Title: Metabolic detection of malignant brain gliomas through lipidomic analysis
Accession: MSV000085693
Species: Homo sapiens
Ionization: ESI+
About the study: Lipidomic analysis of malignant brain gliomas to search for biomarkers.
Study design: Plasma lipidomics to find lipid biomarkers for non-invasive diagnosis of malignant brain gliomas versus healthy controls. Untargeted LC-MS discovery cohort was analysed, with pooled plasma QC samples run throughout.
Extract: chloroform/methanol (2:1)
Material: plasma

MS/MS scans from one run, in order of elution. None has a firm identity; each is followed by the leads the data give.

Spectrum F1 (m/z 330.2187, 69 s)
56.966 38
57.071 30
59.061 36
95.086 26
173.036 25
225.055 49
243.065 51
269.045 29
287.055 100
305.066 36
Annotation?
By mass alone: 95.086 C7H11+, 59.061 C2H7N2+, 57.071 C4H9+. No formula scored well. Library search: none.

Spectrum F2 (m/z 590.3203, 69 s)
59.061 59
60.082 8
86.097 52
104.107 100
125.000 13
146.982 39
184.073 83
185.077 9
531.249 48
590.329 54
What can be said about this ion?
Losses from the precursor: C3H9N to 531.249. By mass alone: 104.107 C5H14NO+, 86.097 C5H12N+, 60.082 C3H10N+, 59.061 C2H7N2+. No formula scored well. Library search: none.

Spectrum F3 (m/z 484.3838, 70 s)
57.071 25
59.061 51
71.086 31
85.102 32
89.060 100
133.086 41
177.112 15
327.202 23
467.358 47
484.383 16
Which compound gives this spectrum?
[M+NH4]+ of C24H50O8; a weak lead is CCCCCCCCCCOCCOCCOCCOCCOCCOCCOCCO or something close to it.
Possible structures for C24H50O8 [M+NH4]+ (probability): CCCCCCCCCCOCCOCCOCCOCCOCCOCCOCCO: 64%; none of these: 36%
Peaks: m/z 484.383 C24H54NO8+ precursor; m/z 467.358 C24H51O8+ (NH3 lost); m/z 327.202 C14H31O8+; m/z 177.112 C8H17O4+; m/z 133.086 C6H13O3+; m/z 89.060 C4H9O2+; m/z 85.102 C6H13+; m/z 71.086 C5H11+; m/z 57.071 C4H9+
